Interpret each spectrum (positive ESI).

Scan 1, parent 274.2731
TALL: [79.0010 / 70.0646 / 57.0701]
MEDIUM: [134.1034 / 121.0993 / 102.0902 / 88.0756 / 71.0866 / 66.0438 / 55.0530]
Composition C16H36NO2+; not identified further. A better scan would help confirm this. tR 570 s.

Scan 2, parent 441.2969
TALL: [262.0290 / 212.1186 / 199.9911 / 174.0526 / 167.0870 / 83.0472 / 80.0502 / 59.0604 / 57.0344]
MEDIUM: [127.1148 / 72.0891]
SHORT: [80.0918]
Composition C26H42NaO4+; not identified further. A better scan would help confirm this. Some main peaks are unassigned, so the spectrum may be mixed. tR 575 s.

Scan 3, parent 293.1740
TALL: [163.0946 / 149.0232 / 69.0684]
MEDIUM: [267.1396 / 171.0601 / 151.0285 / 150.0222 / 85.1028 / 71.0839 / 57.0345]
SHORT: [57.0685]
Composition C17H25O4+; not identified further. A better scan would help confirm this. Some main peaks are unassigned, so the spectrum may be mixed. tR 573 s.

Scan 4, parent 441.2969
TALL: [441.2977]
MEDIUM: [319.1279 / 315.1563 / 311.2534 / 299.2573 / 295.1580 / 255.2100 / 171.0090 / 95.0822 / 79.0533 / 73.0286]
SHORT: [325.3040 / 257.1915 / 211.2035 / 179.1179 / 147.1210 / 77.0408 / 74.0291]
Tentative composition C26H42NaO4+. A better scan would help confirm this. tR 573 s.

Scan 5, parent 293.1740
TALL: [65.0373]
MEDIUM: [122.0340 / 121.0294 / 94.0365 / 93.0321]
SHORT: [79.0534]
Tentative composition C17H25O4+. A better scan would help confirm this. tR 577 s.

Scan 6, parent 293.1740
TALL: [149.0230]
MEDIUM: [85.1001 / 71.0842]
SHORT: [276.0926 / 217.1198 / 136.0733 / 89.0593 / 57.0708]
[M+H]+ of C17H24O4; a weak lead is 2-nonoxycarbonylbenzoic acid, CCCCCCCCCOC(=O)c1ccccc1C(=O)O or something close to it. Class: Benzene and substituted derivatives. Confidence 0.52. tR 576 s.
Chance of each structure for C17H24O4 [M+H]+: monoisononyl phthalate, CC(C)CCCCCCOC(=O)c1ccccc1C(=O)O: 18% | 2-nonoxycarbonylbenzoic acid, CCCCCCCCCOC(=O)c1ccccc1C(=O)O: 17% | not listed: 65%
Peak assignments: 149.0230: C8H5O3+ (loss of C9H20O)

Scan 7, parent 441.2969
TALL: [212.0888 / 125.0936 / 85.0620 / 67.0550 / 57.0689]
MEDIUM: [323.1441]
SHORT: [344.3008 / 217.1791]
C26H42NaO4+; most likely C26H42O4 as [M+Na]+. No structure assigned. Class: Benzene and substituted derivatives. A better scan would help confirm this. Confidence 0.79. tR 577 s.
Chance of each structure for C26H42O4 [M+Na]+: Diisononyl phthalate, CC(C)CCCCCCOC(=O)c1ccccc1C(=O)OCCCCCCC(C)C: 35% | bis(2-ethylheptyl) benzene-1,2-dicarboxylate, CCCCCC(CC)COC(=O)c1ccccc1C(=O)OCC(CC)CCCCC: 6% | Bis(3,5,5-trimethylhexyl) phthalate, CC(CCOC(=O)c1ccccc1C(=O)OCCC(C)CC(C)(C)C)CC(C)(C)C: 6% | not listed: 53%
Peak assignments: 217.1791: C12H25O3+ | 125.0936: C6H14NaO+ | 67.0550: C5H7+ | 57.0689: C4H9+

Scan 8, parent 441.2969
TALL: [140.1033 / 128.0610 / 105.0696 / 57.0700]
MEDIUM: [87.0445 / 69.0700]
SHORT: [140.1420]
C26H42NaO4+; most likely C26H42O4 as [M+Na]+. No structure assigned. A better scan would help confirm this. Confidence 0.76. tR 574 s.
Chance of each structure for C26H42O4 [M+Na]+: Diisononyl phthalate, CC(C)CCCCCCOC(=O)c1ccccc1C(=O)OCCCCCCC(C)C: 30% | CCCCC(CC)CCOC(=O)c1ccccc1C(=O)OCC(C)CCC(C)CC: 3% | not listed: 67%
Peak assignments: 128.0610: C10H8+• | 105.0696: C8H9+ | 87.0445: C4H7O2+ | 69.0700: C5H9+ | 57.0700: C4H9+

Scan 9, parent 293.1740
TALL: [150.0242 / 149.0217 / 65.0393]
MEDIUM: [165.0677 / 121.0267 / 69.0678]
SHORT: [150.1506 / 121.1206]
Tentative composition C17H25O4+. Some main peaks are unassigned, so the spectrum may be mixed. tR 578 s.

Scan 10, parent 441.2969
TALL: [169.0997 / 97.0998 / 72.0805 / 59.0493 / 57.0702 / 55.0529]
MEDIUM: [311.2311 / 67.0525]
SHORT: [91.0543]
Composition C26H42NaO4+; not identified further. A better scan would help confirm this. tR 573 s.

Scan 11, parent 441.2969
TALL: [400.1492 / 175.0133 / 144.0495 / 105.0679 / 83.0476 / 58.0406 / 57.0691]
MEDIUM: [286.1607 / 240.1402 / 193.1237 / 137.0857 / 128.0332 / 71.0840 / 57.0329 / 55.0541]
C26H42NaO4+; most likely C26H42O4 as [M+Na]+. No structure assigned. A better scan would help confirm this. Confidence 0.79. tR 579 s.
Chance of each structure for C26H42O4 [M+Na]+: Diisononyl phthalate, CC(C)CCCCCCOC(=O)c1ccccc1C(=O)OCCCCCCC(C)C: 35% | bis(2-ethylheptyl) benzene-1,2-dicarboxylate, CCCCCC(CC)COC(=O)c1ccccc1C(=O)OCC(CC)CCCCC: 6% | Bis(3,5,5-trimethylhexyl) phthalate, CC(CCOC(=O)c1ccccc1C(=O)OCCC(C)CC(C)(C)C)CC(C)(C)C: 6% | not listed: 53%
Peak assignments: 83.0476: C3H8NaO+ | 57.0691: C4H9+ | 57.0329: C3H5O+ | 55.0541: C4H7+

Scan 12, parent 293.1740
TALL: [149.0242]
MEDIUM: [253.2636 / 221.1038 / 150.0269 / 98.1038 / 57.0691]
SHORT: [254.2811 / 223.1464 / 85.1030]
C17H25O4+; most likely C17H24O4 as [M+H]+. No structure assigned. Class: Benzene and substituted derivatives. A better scan would help confirm this. Confidence 0.91. tR 579 s.
Chance of each structure for C17H24O4 [M+H]+: monoisononyl phthalate, CC(C)CCCCCCOC(=O)c1ccccc1C(=O)O: 12% | 1-O-butyl 2-O-pentyl benzene-1,2-dicarboxylate, CCCCCOC(=O)c1ccccc1C(=O)OCCCC: 7% | 2-nonoxycarbonylbenzoic acid, CCCCCCCCCOC(=O)c1ccccc1C(=O)O: 4% | not listed: 77%
Peak assignments: 149.0242: C8H5O3+ (loss of C9H20O) | 57.0691: C4H9+

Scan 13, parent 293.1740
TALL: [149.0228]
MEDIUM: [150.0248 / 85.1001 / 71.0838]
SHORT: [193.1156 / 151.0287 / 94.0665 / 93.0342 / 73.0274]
C17H25O4+; most likely C17H24O4 as [M+H]+. No structure assigned. A better scan would help confirm this. Confidence 0.92. tR 576 s.
Chance of each structure for C17H24O4 [M+H]+: monoisononyl phthalate, CC(C)CCCCCCOC(=O)c1ccccc1C(=O)O: 12% | 1-O-butyl 2-O-pentyl benzene-1,2-dicarboxylate, CCCCCOC(=O)c1ccccc1C(=O)OCCCC: 7% | 2-nonoxycarbonylbenzoic acid, CCCCCCCCCOC(=O)c1ccccc1C(=O)O: 4% | not listed: 77%
Peak assignments: 149.0228: C8H5O3+ (loss of C9H20O) | 73.0274: C3H5O2+

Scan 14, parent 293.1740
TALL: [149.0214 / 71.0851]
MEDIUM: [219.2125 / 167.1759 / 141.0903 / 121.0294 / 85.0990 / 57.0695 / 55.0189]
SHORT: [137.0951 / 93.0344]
Composition C17H25O4+; not identified further. A better scan would help confirm this. tR 580 s.

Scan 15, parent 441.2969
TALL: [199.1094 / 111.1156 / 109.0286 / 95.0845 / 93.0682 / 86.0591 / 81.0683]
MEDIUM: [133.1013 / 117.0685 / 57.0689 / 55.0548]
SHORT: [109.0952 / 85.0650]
Tentative composition C26H42NaO4+. Confidence 0.64. tR 575 s.
Peak assignments: 199.1094: C12H16NaO+ | 133.1013: C10H13+ | 109.0286: C6H5O2+ | 85.0650: C5H9O+ | 57.0689: C4H9+ | 55.0548: C4H7+

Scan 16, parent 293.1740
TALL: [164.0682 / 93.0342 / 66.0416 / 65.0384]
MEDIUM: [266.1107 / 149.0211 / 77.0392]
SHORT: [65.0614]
C17H25O4+; most likely C17H24O4 as [M+H]+. No structure assigned. A better scan would help confirm this. Confidence 0.75. tR 580 s.
Chance of each structure for C17H24O4 [M+H]+: 2-nonoxycarbonylbenzoic acid, CCCCCCCCCOC(=O)c1ccccc1C(=O)O: 21% | monoisononyl phthalate, CC(C)CCCCCCOC(=O)c1ccccc1C(=O)O: 11% | 1-O-butyl 2-O-pentyl benzene-1,2-dicarboxylate, CCCCCOC(=O)c1ccccc1C(=O)OCCCC: 6% | 2-(2-methyloctoxycarbonyl)benzoic acid, CCCCCCC(C)COC(=O)c1ccccc1C(=O)O: 5% | not listed: 57%
Peak assignments: 93.0342: C6H5O+ | 77.0392: C6H5+ | 65.0384: C5H5+

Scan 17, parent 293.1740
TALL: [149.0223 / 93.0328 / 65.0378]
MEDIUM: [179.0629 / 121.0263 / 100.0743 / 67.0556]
C17H25O4+; most likely C17H24O4 as [M+H]+. No structure assigned. A better scan would help confirm this. Confidence 0.71. tR 571 s.
Chance of each structure for C17H24O4 [M+H]+: 2-nonoxycarbonylbenzoic acid, CCCCCCCCCOC(=O)c1ccccc1C(=O)O: 21% | monoisononyl phthalate, CC(C)CCCCCCOC(=O)c1ccccc1C(=O)O: 11% | 1-O-butyl 2-O-pentyl benzene-1,2-dicarboxylate, CCCCCOC(=O)c1ccccc1C(=O)OCCCC: 6% | 2-(2-methyloctoxycarbonyl)benzoic acid, CCCCCCC(C)COC(=O)c1ccccc1C(=O)O: 5% | not listed: 57%
Peak assignments: 149.0223: C8H5O3+ (loss of C9H20O) | 93.0328: C6H5O+ | 65.0378: C5H5+

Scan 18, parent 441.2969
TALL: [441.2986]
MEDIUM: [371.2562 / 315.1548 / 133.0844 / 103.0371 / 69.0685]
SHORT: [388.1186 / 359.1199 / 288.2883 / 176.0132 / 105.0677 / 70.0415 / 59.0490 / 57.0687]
C26H42NaO4+; most likely C26H42O4 as [M+Na]+. No structure assigned. Class: Benzene and substituted derivatives. Confidence 0.85. tR 577 s.
Chance of each structure for C26H42O4 [M+Na]+: Diisononyl phthalate, CC(C)CCCCCCOC(=O)c1ccccc1C(=O)OCCCCCCC(C)C: 43% | bis(2-ethylheptyl) benzene-1,2-dicarboxylate, CCCCCC(CC)COC(=O)c1ccccc1C(=O)OCC(CC)CCCCC: 7% | Bis(3,5,5-trimethylhexyl) phthalate, CC(CCOC(=O)c1ccccc1C(=O)OCCC(C)CC(C)(C)C)CC(C)(C)C: 7% | not listed: 43%
Peak assignments: 441.2986: C26H42NaO4+ (precursor) | 315.1548: C17H24NaO4+ (loss of C9H18) | 59.0490: C3H7O+

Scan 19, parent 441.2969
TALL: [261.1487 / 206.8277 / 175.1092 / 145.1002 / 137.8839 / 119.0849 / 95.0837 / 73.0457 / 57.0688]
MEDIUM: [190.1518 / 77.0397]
[M+Na]+ of C26H42O4; best candidate, uncertain: Maxacalcitol, C=C1C(=CC=C2CCCC3(C)C2CCC3C(C)OCCC(C)(C)O)CC(O)CC1O. Class: Steroids and steroid derivatives. Confidence 0.61. tR 577 s.
Chance of each structure for C26H42O4 [M+Na]+: Maxacalcitol, C=C1C(=CC=C2CCCC3(C)C2CCC3C(C)OCCC(C)(C)O)CC(O)CC1O: 61% | not listed: 39%
Peak assignments: 261.1487: C16H21O3+ (loss of C10H21NaO) | 175.1092: C10H16NaO+ | 145.1002: C11H13+ | 119.0849: C9H11+

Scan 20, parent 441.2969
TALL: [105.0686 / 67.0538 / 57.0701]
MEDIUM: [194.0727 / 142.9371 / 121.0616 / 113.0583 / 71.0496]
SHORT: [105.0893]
Tentative composition C26H42NaO4+. Confidence 0.52. tR 573 s.
Chance of each structure for C26H42O4 [M+Na]+: CCCCCC=CCC=CCC=CCC=CCCCC(=O)OCC1COC(C)(C)O1: 11% | not listed: 89%
Peak assignments: 121.0616: C6H10NaO+ | 71.0496: C4H7O+ | 67.0538: C5H7+ | 57.0701: C4H9+

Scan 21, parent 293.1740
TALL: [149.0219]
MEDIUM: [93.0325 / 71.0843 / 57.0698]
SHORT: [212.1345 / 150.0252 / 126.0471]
Composition C17H25O4+; not identified further. A better scan would help confirm this. tR 574 s.

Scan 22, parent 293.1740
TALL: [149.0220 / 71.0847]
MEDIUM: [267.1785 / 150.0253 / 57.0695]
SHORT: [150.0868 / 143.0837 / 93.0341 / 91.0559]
Composition C17H25O4+; not identified further. A better scan would help confirm this. tR 578 s.

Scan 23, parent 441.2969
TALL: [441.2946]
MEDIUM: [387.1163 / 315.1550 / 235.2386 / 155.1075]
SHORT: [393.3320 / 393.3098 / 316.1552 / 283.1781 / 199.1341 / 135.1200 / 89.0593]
Tentative composition C26H42NaO4+. tR 580 s.

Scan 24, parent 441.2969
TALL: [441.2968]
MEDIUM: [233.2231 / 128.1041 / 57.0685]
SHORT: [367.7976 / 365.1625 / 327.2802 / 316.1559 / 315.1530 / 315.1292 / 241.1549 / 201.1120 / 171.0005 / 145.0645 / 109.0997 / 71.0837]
Tentative composition C26H42NaO4+. tR 574 s.

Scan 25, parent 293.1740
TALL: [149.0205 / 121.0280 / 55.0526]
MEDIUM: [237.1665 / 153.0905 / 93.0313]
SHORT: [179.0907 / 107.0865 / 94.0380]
Composition C17H25O4+; not identified further. A better scan would help confirm this. Some main peaks are unassigned, so the spectrum may be mixed. tR 574 s.

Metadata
Sample origin: Tunicata
Acquired on: 6545 Q-TOF LC/MS
Preparation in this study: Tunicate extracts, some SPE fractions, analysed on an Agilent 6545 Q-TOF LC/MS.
Material: tunicate
Method: Agilent 6545 Q-TOF LC/MS
Project: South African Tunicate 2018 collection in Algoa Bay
